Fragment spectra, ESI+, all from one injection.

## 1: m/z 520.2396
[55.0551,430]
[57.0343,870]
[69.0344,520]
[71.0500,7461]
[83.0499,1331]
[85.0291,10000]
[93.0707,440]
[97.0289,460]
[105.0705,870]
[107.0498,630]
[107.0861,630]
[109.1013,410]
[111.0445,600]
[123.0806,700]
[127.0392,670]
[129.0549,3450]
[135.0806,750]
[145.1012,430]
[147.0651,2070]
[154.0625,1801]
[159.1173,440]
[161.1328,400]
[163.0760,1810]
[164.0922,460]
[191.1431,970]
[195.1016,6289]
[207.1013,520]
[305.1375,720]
Tentatively C=CCc1cc(OC)c(OC2OC(COC3OC(C)C(O)C(O)C3O)C(O)C(O)C2O)c(OC)c1 or a related isomer (C23H34O12, [M+NH4]+). Class: Organooxygen compounds. Energy setting: 27.5.
Possible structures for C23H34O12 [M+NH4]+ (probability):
C=CCc1cc(OC)c(OC2OC(COC3OC(C)C(O)C(O)C3O)C(O)C(O)C2O)c(OC)c1, p=38%
other, p=62%
Annotated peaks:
55.0551 C4H7+
57.0343 C3H5O+
69.0344 C4H5O+
71.0500 C4H7O+
83.0499 C5H7O+
85.0291 C4H5O2+
93.0707 C7H9+
97.0289 C5H5O2+
105.0705 C8H9+
107.0498 C7H7O+
107.0861 C8H11+
109.1013 C8H13+
111.0445 C6H7O2+
123.0806 C8H11O+
127.0392 C6H7O3+
129.0549 C6H9O3+
135.0806 C9H11O+
145.1012 C11H13+
147.0651 C6H11O4+
154.0625 C8H10O3+•
159.1173 C12H15+
161.1328 C12H17+
163.0760 C10H11O2+
164.0922 C6H14NO4+
191.1431 C13H19O+
195.1016 C11H15O3+
207.1013 C12H15O3+

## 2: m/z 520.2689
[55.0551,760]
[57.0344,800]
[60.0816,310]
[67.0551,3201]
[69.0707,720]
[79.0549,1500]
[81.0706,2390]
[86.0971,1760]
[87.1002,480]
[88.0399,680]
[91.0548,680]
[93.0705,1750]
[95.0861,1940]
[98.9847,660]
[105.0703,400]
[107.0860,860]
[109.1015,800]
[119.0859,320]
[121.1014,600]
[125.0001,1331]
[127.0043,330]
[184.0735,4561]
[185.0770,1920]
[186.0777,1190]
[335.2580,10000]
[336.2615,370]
A weak lead: LPS 18:3, C24H42NO9P, [M+H]+. Energy setting: 27.5.
Annotated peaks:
55.0551 C4H7+
57.0344 C3H5O+
67.0551 C5H7+
69.0707 C5H9+
79.0549 C6H7+
81.0706 C6H9+
86.0971 C5H12N+
88.0399 C3H6NO2+
91.0548 C7H7+
93.0705 C7H9+
95.0861 C7H11+
98.9847 H4O4P+
105.0703 C8H9+
107.0860 C8H11+
109.1015 C8H13+
121.1014 C9H13+
125.0001 C2H6O4P+
184.0735 C5H15NO4P+
335.2580 C21H35O3+ loss of C3H8NO6P

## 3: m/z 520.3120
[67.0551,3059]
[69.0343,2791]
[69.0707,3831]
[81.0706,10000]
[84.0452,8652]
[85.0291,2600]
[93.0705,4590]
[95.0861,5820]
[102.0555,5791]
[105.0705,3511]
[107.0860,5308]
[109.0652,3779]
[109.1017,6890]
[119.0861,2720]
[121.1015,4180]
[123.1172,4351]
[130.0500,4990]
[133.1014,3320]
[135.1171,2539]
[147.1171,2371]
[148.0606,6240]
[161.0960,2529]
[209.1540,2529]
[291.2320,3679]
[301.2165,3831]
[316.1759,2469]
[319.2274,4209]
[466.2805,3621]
Neutral losses: 3 H2O to 466.2805. Low-mass fragments fit 161.0960 C11H13O+, 148.0606 C5H10NO4+, 147.1171 C11H15+, 135.1171 C10H15+, 133.1014 C10H13+, 130.0500 C5H8NO3+, 123.1172 C9H15+, 121.1015 C9H13+, 119.0861 C9H11+, 109.1017 C8H13+, 109.0652 C7H9O+, 107.0860 C8H11+, 105.0705 C8H9+, 102.0555 C4H8NO2+, 95.0861 C7H11+, 93.0705 C7H9+. Energy setting: 27.5.

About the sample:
Species named by the depositors: Sagittaria trifolia
MS platform: Q Exactive
Study: Reference metabolome of Sagittaria trifolia, several tissues, redundant spectra removed
